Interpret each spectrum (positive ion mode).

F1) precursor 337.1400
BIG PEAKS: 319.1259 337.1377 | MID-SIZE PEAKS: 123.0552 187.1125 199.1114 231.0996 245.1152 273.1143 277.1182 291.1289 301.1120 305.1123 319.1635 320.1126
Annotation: Ion formula probably C16H21N2O6+. This scan alone may not settle the call. Retention 3.4 min.
Assigned peaks: 123.0552 = C6H7N2O+; 187.1125 = C13H15O+; 199.1114 = C14H15O+; 277.1182 = C14H17N2O4+ (C2H4O2 lost); 305.1123 = C15H17N2O5+ (CH4O lost); 320.1126 = C16H18NO6+ (NH3 lost); 337.1377 = C16H21N2O6+ precursor

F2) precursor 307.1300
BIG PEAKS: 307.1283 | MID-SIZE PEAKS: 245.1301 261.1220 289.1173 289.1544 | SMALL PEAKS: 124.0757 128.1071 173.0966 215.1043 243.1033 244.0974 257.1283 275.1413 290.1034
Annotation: Ion formula probably C15H19N2O5+. Retention 3.3 min.
Assigned peaks: 124.0757 = C7H10NO+; 128.1071 = C7H14NO+; 173.0966 = C12H13O+; 244.0974 = C14H14NO3+ (CH5NO2 lost); 289.1173 = C15H17N2O4+ (H2O lost); 307.1283 = C15H19N2O5+ precursor

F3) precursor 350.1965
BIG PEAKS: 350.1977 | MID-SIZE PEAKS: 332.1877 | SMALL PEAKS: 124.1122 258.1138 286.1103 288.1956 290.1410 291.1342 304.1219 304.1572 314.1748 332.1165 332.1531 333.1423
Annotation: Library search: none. Formula: undetermined. Low-mass fragments fit 124.1122 C8H14N+. Retention 3.0 min.

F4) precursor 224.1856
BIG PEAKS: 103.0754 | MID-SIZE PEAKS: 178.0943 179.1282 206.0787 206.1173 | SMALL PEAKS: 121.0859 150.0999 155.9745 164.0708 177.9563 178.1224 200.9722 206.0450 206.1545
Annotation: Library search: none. Formula: undetermined. Mass differences fit C2H7N to 179.1282. Low-mass fragments fit 121.0859 C5H13O3+. Retention 2.8 min.

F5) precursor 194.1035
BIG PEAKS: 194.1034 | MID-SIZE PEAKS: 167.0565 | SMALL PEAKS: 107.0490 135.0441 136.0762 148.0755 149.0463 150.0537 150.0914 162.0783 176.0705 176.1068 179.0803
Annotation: Likely siloxane background ion. Retention 3.1 min.

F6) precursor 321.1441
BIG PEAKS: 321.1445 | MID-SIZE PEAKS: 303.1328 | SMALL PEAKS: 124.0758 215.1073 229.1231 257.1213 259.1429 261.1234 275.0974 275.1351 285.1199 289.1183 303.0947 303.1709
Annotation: Ion formula C16H21N2O5+; adduct and structure open. Retention 3.0 min.

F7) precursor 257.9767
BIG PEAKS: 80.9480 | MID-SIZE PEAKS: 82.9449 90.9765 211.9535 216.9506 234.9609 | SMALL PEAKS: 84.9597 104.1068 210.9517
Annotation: Likely inorganic or metal-containing ion. Retention 0.6 min.

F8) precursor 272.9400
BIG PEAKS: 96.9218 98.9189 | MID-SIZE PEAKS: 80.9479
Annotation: Likely inorganic or metal-containing ion. Retention 0.6 min.

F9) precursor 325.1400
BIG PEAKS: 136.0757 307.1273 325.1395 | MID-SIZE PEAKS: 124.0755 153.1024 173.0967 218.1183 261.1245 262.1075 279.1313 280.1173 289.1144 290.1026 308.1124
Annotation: Ion formula C15H21N2O6+; adduct and structure open. Retention 2.9 min.
Assigned peaks: 124.0755 = C7H10NO+; 136.0757 = C8H10NO+; 153.1024 = C8H13N2O+; 173.0967 = C12H13O+; 218.1183 = C13H16NO2+; 262.1075 = C14H16NO4+ (CH5NO2 lost); 280.1173 = C14H18NO5+ (CH3NO lost); 290.1026 = C15H16NO5+ (H2O + NH3 lost); 308.1124 = C15H18NO6+ (NH3 lost); 325.1395 = C15H21N2O6+ precursor

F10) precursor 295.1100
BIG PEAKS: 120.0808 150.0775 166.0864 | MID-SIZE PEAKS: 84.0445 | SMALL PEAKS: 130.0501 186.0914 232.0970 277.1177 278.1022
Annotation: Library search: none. Formula: undetermined. Low-mass fragments fit 166.0864 C9H12NO2+, 150.0775 C6H8N5+, 120.0808 C8H10N+, 84.0445 C4H6NO+. Retention 3.0 min.

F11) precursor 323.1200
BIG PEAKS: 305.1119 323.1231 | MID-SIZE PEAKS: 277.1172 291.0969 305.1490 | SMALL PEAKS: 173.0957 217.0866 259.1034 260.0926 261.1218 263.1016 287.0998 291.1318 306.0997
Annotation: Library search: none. Formula: undetermined. Mass differences fit 2 H2O to 287.0998, CH2O2 + H2O to 259.1034. Retention 2.7 min.

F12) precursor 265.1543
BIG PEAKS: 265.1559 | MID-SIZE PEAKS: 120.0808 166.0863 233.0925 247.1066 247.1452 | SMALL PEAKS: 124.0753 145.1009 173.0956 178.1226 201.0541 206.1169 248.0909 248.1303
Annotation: C14H21N2O3+; most likely C14H20N2O3 as [M+H]+. No structure assigned. Retention 3.3 min.
Assigned peaks: 120.0808 = C8H10N+; 124.0753 = C7H10NO+; 166.0863 = C9H12NO2+ (C5H9NO lost); 173.0956 = C12H13O+ (C2H8N2O2 lost); 178.1226 = C11H16NO+ (C3H5NO2 lost); 206.1169 = C12H16NO2+ (C2H5NO lost); 265.1559 = C14H21N2O3+ precursor

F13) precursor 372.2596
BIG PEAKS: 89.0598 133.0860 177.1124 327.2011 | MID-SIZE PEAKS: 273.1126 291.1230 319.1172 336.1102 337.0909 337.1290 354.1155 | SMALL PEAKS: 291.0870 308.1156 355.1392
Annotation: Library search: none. Formula: undetermined. Mass differences fit C2H7N to 327.2011. Low-mass fragments fit 89.0598 C4H9O2+. Retention 3.2 min.

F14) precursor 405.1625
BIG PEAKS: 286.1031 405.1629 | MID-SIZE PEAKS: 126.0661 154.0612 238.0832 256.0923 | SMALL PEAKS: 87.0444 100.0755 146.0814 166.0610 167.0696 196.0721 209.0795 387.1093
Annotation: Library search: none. Formula: undetermined. Low-mass fragments fit 154.0612 C6H8N3O2+, 146.0814 C6H12NO3+, 126.0661 C5H8N3O+. Retention 3.0 min.

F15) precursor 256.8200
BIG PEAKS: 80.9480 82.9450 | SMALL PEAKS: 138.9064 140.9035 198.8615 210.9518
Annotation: Likely inorganic or metal-containing ion. Retention 0.6 min.

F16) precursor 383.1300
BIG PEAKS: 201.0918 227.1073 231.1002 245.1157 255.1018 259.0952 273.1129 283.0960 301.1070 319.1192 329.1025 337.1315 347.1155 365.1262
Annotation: Reads as calcium adduct ion (CaC18H28O4Cl+). Retention 3.3 min.

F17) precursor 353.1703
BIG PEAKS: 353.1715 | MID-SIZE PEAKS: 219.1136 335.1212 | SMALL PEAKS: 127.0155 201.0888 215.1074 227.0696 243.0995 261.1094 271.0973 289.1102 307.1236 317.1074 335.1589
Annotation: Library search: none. Formula: undetermined. Retention 3.1 min.

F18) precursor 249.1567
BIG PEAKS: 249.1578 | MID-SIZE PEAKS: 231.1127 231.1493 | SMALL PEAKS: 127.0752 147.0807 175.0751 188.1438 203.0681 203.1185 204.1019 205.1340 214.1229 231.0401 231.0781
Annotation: Ion formula C12H22N2NaO2+; adduct and structure open. This ion alone may not settle the call. Retention 2.3 min.

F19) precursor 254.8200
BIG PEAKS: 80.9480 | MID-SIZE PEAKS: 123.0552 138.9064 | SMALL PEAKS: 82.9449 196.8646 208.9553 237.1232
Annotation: Likely inorganic or metal-containing ion. Retention 0.6 min.

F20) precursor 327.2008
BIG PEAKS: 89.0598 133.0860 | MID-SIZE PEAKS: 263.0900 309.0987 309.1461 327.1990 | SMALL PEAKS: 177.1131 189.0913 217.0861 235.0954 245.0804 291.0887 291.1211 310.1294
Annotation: [M+H]+ of C14H30O8; best candidate, uncertain: heptaethylene glycol, OCCOCCOCCOCCOCCOCCOCCO. This scan alone may not settle the call. Retention 3.2 min.
Chance of each structure for C14H30O8 [M+H]+: heptaethylene glycol, OCCOCCOCCOCCOCCOCCOCCO: 0.56; COCCOCOCCOCCOCCOCOCCOC: 0.03; none of these: 0.41
Assigned peaks: 89.0598 = C4H9O2+; 177.1131 = C8H17O4+; 327.1990 = C14H31O8+ precursor

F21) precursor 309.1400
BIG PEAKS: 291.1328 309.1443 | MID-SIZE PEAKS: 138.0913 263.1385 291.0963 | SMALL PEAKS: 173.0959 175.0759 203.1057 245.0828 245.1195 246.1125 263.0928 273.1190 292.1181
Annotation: Reads as calcium adduct ion (CaC10H27N3O3S+). Retention 3.2 min.

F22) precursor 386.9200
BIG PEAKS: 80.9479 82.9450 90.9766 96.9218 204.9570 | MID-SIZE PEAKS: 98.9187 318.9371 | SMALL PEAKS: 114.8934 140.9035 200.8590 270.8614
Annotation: Likely inorganic or metal-containing ion. Retention 0.6 min.

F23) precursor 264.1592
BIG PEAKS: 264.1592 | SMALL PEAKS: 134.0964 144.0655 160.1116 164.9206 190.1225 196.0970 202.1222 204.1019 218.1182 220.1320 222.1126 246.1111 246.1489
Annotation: Ion formula C15H22NO3+; adduct and structure open. Retention 0.7 min.
Assigned peaks: 134.0964 = C9H12N+; 144.0655 = C6H10NO3+; 160.1116 = C11H14N+; 190.1225 = C12H16NO+ (C3H6O2 lost); 196.0970 = C10H14NO3+ (C5H8 lost); 202.1222 = C13H16NO+ (C2H6O2 lost); 204.1019 = C12H14NO2+ (C3H8O lost); 218.1182 = C13H16NO2+ (C2H6O lost); 222.1126 = C12H16NO3+ (C3H6 lost); 246.1489 = C15H20NO2+ (H2O lost); 264.1592 = C15H22NO3+ precursor

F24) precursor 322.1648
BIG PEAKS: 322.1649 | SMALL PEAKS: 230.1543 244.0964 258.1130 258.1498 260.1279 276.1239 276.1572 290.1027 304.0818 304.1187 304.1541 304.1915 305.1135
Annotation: C17H24NO5+; most likely C17H23NO5 as [M+H]+. No structure assigned. Retention 3.2 min.
Assigned peaks: 230.1543 = C15H20NO+ (C2H4O4 lost); 244.0964 = C14H14NO3+ (C3H10O2 lost); 258.1130 = C15H16NO3+ (C2H8O2 lost); 258.1498 = C16H20NO2+ (CH2O2 + H2O lost); 260.1279 = C15H18NO3+ (C2H6O2 lost); 276.1239 = C15H18NO4+ (C2H6O lost); 304.1541 = C17H22NO4+ (H2O lost); 322.1649 = C17H24NO5+ precursor

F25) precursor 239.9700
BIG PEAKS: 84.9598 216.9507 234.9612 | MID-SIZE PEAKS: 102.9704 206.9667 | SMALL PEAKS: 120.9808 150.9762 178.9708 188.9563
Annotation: Likely inorganic or metal-containing ion. Retention 0.6 min.

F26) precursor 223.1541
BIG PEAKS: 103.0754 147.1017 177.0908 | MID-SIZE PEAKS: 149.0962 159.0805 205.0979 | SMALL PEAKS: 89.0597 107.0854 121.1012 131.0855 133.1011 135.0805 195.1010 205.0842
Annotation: Tentatively Tetraglyme, COCCOCCOCCOCCOC or a related isomer (C10H22O5, [M+H]+). Retention 3.3 min.
Chance of each structure for C10H22O5 [M+H]+: Tetraglyme, COCCOCCOCCOCCOC: 0.19; none of these: 0.81
Assigned peaks: 89.0597 = C4H9O2+; 103.0754 = C5H11O2+; 107.0854 = C8H11+; 121.1012 = C9H13+; 135.0805 = C9H11O+ (CH12O4 lost); 147.1017 = C7H15O3+ (C3H8O2 lost)

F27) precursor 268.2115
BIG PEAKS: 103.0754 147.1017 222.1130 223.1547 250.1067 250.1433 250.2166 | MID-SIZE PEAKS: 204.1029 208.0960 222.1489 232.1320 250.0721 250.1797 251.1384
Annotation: Ion formula probably C12H30NO5+. The call may need more than this one scan. Retention 3.4 min.

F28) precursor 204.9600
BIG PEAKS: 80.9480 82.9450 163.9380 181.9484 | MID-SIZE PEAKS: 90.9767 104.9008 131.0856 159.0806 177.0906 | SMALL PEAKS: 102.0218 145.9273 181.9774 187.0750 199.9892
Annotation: Likely inorganic or metal-containing ion. Retention 0.6 min.

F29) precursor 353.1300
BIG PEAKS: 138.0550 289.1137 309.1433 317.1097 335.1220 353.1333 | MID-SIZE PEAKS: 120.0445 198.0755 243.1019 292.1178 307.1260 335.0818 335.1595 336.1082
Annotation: Reads as calcium adduct ion (CaC11H27N3O5S+). Retention 2.6 min.

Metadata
Source given for the study: environmental samples
MS platform: Q Exactive
Preparation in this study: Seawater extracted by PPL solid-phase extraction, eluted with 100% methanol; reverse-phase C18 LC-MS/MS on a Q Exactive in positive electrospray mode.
Material: seawater dissolved organic matter
Extract: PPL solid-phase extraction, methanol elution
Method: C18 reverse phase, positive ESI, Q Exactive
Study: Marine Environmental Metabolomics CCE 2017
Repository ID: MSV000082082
